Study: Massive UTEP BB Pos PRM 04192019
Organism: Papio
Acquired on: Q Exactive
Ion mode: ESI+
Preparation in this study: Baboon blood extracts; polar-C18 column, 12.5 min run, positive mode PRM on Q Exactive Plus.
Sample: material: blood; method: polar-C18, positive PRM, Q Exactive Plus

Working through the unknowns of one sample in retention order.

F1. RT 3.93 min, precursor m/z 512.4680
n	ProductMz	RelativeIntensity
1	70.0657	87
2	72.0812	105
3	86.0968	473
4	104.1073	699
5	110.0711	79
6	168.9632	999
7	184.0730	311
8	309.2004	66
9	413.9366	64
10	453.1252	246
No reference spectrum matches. No confident formula. Low-mass fragments fit 104.1073 C5H14NO+, 86.0968 C5H12N+, 72.0812 C4H10N+, 70.0657 C4H8N+. Commonly read as 104.1073 (choline), though other structures fit.

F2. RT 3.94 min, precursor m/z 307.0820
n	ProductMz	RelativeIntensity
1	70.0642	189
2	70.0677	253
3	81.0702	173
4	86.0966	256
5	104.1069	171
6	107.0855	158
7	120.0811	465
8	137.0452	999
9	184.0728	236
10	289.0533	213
Ion formula probably C16H11N4O3+. This spectrum alone may not be enough to confirm it.

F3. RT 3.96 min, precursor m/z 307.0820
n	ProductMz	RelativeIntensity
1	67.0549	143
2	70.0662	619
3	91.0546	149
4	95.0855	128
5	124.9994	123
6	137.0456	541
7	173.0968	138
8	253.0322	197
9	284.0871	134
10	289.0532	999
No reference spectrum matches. No confident formula. Low-mass fragments fit 91.0546 C7H7+, 70.0662 C4H8N+, 67.0549 C5H7+. Commonly read as 70.0662 (proline immonium), though other structures fit.

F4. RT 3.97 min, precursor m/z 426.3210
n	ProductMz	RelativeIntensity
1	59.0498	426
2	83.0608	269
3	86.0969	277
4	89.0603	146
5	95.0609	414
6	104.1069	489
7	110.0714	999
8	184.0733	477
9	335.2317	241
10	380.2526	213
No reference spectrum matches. No confident formula. Low-mass fragments fit 104.1069 C5H14NO+, 95.0609 C5H7N2+, 89.0603 C4H9O2+, 86.0969 C5H12N+, 83.0608 C4H7N2+, 59.0498 C3H7O+. Commonly read as 104.1069 (choline), though other structures fit.

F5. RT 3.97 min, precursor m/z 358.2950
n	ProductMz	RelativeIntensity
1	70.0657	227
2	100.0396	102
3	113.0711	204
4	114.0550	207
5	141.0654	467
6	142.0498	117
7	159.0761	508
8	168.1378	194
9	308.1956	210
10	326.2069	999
Ion formula probably C20H40NO4+. This scan alone may not settle the call. Some main peaks are unassigned, so the spectrum may be mixed.

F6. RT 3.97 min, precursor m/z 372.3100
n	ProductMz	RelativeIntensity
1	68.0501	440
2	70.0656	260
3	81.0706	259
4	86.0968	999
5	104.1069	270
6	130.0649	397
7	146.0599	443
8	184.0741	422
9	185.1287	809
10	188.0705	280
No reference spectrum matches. No confident formula. Low-mass fragments fit 104.1069 C5H14NO+, 86.0968 C5H12N+, 81.0706 C6H9+, 70.0656 C4H8N+, 68.0501 C4H6N+. Commonly read as 104.1069 (choline), 70.0656 (proline immonium), though other structures fit.

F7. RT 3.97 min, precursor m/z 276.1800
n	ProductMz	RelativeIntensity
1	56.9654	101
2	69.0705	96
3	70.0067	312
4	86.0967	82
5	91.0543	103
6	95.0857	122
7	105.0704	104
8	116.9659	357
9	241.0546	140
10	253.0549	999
Ion formula probably C13H26NO5+. This spectrum alone may not be enough to confirm it. Some main peaks are unassigned, so the spectrum may be mixed.

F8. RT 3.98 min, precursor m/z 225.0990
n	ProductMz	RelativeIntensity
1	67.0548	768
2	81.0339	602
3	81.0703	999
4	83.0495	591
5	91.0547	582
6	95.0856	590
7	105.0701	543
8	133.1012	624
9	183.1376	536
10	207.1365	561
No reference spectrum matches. No confident formula. Low-mass fragments fit 105.0701 C8H9+, 95.0856 C7H11+, 91.0547 C7H7+, 81.0703 C6H9+, 67.0548 C5H7+. Commonly read as 91.0547 (benzyl or tropylium), though other structures fit.

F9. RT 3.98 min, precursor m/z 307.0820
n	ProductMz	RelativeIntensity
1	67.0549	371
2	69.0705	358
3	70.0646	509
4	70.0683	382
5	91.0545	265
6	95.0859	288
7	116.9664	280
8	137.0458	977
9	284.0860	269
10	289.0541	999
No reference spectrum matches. No confident formula. Low-mass fragments fit 95.0859 C7H11+, 91.0545 C7H7+, 70.0646 C4H8N+, 69.0705 C5H9+, 67.0549 C5H7+. Commonly read as 91.0545 (benzyl or tropylium), 70.0646 (proline immonium), though other structures fit.

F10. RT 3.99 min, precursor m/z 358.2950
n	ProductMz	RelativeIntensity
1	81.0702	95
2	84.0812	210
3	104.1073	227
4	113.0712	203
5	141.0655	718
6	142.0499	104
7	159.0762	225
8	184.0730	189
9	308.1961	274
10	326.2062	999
Ion formula probably C20H40NO4+. This scan alone may not settle the call.

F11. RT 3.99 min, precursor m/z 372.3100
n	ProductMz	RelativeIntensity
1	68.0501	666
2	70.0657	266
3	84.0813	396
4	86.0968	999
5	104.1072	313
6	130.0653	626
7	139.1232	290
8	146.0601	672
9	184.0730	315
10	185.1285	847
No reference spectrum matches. No confident formula. Low-mass fragments fit 139.1232 C8H15N2+, 130.0653 C9H8N+, 104.1072 C5H14NO+, 86.0968 C5H12N+, 84.0813 C5H10N+, 70.0657 C4H8N+, 68.0501 C4H6N+. Commonly read as 130.0653 (indole methylene), 104.1072 (choline), 84.0813 (lysine or pipecolate immonium), though other structures fit.

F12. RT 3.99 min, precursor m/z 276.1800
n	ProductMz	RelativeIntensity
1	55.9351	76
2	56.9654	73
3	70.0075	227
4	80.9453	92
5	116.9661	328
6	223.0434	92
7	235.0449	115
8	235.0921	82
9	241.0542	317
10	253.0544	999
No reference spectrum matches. No confident formula.

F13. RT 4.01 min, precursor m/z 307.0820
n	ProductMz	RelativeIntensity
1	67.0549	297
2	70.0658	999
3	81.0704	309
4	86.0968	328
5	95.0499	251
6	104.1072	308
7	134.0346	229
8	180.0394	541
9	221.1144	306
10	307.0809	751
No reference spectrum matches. No confident formula. Low-mass fragments fit 104.1072 C5H14NO+, 86.0968 C5H12N+, 81.0704 C6H9+, 70.0658 C4H8N+, 67.0549 C5H7+. Commonly read as 104.1072 (choline), 70.0658 (proline immonium), though other structures fit.

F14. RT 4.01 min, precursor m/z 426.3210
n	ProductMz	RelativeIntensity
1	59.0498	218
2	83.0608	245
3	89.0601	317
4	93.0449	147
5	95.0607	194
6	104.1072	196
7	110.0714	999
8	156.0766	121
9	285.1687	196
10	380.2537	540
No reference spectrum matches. No confident formula. Low-mass fragments fit 104.1072 C5H14NO+, 95.0607 C5H7N2+, 89.0601 C4H9O2+, 83.0608 C4H7N2+, 59.0498 C3H7O+. Commonly read as 104.1072 (choline), 89.0601 (polyethylene glycol unit), though other structures fit.

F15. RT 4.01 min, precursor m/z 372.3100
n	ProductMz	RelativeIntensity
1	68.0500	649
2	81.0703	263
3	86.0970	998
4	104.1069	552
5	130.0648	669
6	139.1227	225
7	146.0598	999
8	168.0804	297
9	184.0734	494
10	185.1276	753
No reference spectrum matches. No confident formula. Low-mass fragments fit 104.1069 C5H14NO+, 86.0970 C5H12N+, 81.0703 C6H9+, 68.0500 C4H6N+. Commonly read as 104.1069 (choline), though other structures fit.

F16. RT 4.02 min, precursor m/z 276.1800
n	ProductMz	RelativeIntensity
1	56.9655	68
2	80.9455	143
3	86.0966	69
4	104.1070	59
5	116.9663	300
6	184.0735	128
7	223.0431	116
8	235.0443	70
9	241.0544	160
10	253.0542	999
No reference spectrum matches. No confident formula. Low-mass fragments fit 104.1070 C5H14NO+, 86.0966 C5H12N+.

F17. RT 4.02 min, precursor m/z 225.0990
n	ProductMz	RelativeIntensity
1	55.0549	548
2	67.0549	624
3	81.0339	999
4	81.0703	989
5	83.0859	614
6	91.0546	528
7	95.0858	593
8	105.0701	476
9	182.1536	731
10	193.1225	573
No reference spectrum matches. No confident formula. Low-mass fragments fit 105.0701 C8H9+, 95.0858 C7H11+, 91.0546 C7H7+, 83.0859 C6H11+, 81.0703 C6H9+, 67.0549 C5H7+, 55.0549 C4H7+. Commonly read as 91.0546 (benzyl or tropylium), though other structures fit.

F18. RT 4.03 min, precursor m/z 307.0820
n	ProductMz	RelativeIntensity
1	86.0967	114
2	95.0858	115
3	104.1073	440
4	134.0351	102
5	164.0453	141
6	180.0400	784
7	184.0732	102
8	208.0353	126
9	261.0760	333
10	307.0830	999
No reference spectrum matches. No confident formula. Mass differences fit CH2O2 to 261.0760. Low-mass fragments fit 104.1073 C5H14NO+, 95.0858 C7H11+, 86.0967 C5H12N+. Commonly read as 104.1073 (choline), though other structures fit.

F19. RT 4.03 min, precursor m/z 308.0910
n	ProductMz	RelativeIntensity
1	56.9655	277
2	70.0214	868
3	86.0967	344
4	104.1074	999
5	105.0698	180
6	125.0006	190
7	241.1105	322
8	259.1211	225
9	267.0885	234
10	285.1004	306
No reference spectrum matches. No confident formula. Low-mass fragments fit 104.1074 C5H14NO+, 86.0967 C5H12N+. Commonly read as 104.1074 (choline), 86.0967 (leucine or isoleucine immonium), though other structures fit.

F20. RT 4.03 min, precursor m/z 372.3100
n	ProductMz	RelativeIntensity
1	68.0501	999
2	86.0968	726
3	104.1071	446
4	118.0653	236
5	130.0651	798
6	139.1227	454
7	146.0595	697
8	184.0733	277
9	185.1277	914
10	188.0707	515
Ion formula probably C21H42NO4+. This scan alone may not settle the call. Estimated probability 0.86.
Annotated peaks: 130.0651 = C9H8N+; 118.0653 = C8H8N+; 104.1071 = C5H14NO+; 86.0968 = C5H12N+; 68.0501 = C4H6N+

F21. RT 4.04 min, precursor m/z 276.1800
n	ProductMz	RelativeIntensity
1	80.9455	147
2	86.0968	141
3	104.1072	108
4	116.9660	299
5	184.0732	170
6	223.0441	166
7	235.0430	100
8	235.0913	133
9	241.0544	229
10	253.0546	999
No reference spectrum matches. No confident formula. Low-mass fragments fit 104.1072 C5H14NO+, 86.0968 C5H12N+.

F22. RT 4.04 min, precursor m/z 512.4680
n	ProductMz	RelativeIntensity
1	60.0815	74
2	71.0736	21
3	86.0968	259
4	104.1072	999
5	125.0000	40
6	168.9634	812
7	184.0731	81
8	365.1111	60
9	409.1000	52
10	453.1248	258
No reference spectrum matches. No confident formula. Low-mass fragments fit 104.1072 C5H14NO+, 86.0968 C5H12N+, 60.0815 C3H10N+. Commonly read as 104.1072 (choline), though other structures fit.

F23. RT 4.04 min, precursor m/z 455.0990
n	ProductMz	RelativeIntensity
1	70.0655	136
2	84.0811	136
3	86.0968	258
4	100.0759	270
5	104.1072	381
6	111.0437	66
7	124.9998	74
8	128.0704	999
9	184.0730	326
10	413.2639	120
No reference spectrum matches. No confident formula. Low-mass fragments fit 104.1072 C5H14NO+, 86.0968 C5H12N+, 84.0811 C5H10N+, 70.0655 C4H8N+. Commonly read as 104.1072 (choline), though other structures fit.

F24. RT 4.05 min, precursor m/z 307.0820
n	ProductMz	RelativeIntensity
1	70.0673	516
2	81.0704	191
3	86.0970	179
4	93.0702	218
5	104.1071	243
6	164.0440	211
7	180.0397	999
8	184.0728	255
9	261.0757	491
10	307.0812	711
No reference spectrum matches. No confident formula. Mass differences fit CH2O2 to 261.0757. Low-mass fragments fit 104.1071 C5H14NO+, 93.0702 C7H9+, 86.0970 C5H12N+, 81.0704 C6H9+. Commonly read as 104.1071 (choline), though other structures fit.

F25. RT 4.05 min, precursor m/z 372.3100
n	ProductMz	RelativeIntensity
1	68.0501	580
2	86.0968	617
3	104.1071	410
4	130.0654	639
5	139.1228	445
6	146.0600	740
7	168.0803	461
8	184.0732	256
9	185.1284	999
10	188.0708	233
Ion formula probably C21H42NO4+. This scan alone may not settle the call. Estimated probability 0.81.
Annotated peaks: 130.0654 = C9H8N+; 104.1071 = C5H14NO+; 86.0968 = C5H12N+; 68.0501 = C4H6N+

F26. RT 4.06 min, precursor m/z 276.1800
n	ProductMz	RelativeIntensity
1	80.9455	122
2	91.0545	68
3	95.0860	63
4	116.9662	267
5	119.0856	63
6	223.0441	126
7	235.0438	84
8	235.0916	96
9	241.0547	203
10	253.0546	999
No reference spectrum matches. No confident formula. Low-mass fragments fit 119.0856 C9H11+, 95.0860 C7H11+, 91.0545 C7H7+.

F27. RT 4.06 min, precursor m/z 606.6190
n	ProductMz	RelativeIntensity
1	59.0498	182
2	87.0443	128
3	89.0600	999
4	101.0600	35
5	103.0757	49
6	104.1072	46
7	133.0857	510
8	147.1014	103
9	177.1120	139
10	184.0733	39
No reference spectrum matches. No confident formula. Low-mass fragments fit 89.0600 C4H9O2+, 87.0443 C4H7O2+, 59.0498 C3H7O+. Commonly read as 89.0600 (polyethylene glycol unit), though other structures fit.

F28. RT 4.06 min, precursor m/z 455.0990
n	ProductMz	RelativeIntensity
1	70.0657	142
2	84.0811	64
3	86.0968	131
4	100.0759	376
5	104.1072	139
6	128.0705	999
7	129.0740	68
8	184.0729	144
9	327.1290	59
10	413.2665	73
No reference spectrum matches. No confident formula. Low-mass fragments fit 104.1072 C5H14NO+, 86.0968 C5H12N+, 84.0811 C5H10N+, 70.0657 C4H8N+.

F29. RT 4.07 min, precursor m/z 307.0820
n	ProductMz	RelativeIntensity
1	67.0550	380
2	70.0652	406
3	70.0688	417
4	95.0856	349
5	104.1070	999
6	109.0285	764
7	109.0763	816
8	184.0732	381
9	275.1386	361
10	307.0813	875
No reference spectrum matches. No confident formula. Low-mass fragments fit 109.0763 C6H9N2+, 104.1070 C5H14NO+, 95.0856 C7H11+, 70.0652 C4H8N+, 67.0550 C5H7+. Commonly read as 104.1070 (choline), 70.0652 (proline immonium), though other structures fit.

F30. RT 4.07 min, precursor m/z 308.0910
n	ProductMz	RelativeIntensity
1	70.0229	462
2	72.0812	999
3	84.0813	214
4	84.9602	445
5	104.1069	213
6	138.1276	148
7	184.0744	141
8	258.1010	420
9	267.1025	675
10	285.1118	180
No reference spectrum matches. No confident formula. Low-mass fragments fit 104.1069 C5H14NO+, 84.0813 C5H10N+, 72.0812 C4H10N+. Commonly read as 104.1069 (choline), 84.0813 (lysine or pipecolate immonium), though other structures fit.
